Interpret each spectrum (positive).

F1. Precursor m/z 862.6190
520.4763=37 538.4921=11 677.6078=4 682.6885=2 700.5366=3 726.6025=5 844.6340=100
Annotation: Best ion formula, uncertain: C46H88NO13+. A better scan would help confirm this. Some main peaks are unassigned, so the spectrum may be mixed. Observed at 33.5 min.

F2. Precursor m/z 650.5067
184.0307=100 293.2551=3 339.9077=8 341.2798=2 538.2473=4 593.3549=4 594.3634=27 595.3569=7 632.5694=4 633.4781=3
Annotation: Best ion formula, uncertain: C35H73NO7P+. Observed at 33.4 min.

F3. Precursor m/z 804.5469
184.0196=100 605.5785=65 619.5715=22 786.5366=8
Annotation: Best ion formula, uncertain: C46H79NO8P+. A better scan would help confirm this. Observed at 33.3 min.

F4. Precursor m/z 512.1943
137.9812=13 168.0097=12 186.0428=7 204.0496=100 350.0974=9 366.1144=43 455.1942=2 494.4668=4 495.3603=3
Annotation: [M+H-H2O]+ of C20H35NO15; a weak lead is globo-H, CC(=O)NC1C(O)OC(CO)C(O)C1OC1OC(CO)C(O)C(O)C1OC1OC(C)C(O)C(O)C1O or something close to it. Likely class: Organooxygen compounds. A better scan would help confirm this. Observed at 33.5 min.
Possible structures for C20H35NO15 [M+H-H2O]+ (probability): 0.25 globo-H, CC(=O)NC1C(O)OC(CO)C(O)C1OC1OC(CO)C(O)C(O)C1OC1OC(C)C(O)C(O)C1O; 0.06 Glycan Le-X Trisaccharide, CC(=O)NC1C(O)OC(CO)C(OC2OC(CO)C(O)C(O)C2O)C1OC1OC(C)C(O)C(O)C1O; 0.05 Glycan Le-A Trisaccharide, CC(=O)NC1C(O)OC(CO)C(OC2OC(C)C(O)C(O)C2O)C1OC1OC(CO)C(O)C(O)C1O; 0.64 none of these

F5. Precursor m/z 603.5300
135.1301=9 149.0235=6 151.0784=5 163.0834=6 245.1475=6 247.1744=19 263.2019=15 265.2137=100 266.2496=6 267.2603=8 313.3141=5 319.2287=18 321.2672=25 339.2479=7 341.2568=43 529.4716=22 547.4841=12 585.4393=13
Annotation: The ion is C39H71O4+. A better scan would help confirm this. Observed at 33.7 min.

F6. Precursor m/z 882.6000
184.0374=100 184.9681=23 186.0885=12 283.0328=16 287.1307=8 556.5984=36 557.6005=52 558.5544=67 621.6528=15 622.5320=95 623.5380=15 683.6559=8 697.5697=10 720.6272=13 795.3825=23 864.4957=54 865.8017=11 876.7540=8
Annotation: The ion is C45H89NO13P+. This ion alone may not settle the call. Observed at 33.8 min.

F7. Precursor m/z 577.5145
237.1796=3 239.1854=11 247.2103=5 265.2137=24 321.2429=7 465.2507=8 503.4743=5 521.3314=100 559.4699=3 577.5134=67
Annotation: Best ion formula, uncertain: C37H69O4+. A better scan would help confirm this. Some main peaks are unassigned, so the spectrum may be mixed. Observed at 33.9 min.

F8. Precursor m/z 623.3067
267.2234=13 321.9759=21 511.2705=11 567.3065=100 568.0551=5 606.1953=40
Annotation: Best ion formula, uncertain: C38H43N2O6+. A better scan would help confirm this. Observed at 33.2 min.
Possible structures for C38H42N2O6 [M+H]+ (probability): 0.30 Tetrandrine, COc1ccc2cc1Oc1ccc(cc1)CC1c3cc(c(OC)cc3CCN1C)Oc1c(OC)c(OC)cc3c1C(C2)N(C)CC3; 0.70 none of these

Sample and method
Source: Homo sapiens
MS platform: LTQ Orbitrap Velos
Preparation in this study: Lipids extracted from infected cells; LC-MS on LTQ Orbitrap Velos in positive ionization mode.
Dose: MOI 5
Time: 60 h post-infection
Material: cells
Treatment: icSARS-CoV delta ORF6 mutant infection
Strain: 2B4
Method: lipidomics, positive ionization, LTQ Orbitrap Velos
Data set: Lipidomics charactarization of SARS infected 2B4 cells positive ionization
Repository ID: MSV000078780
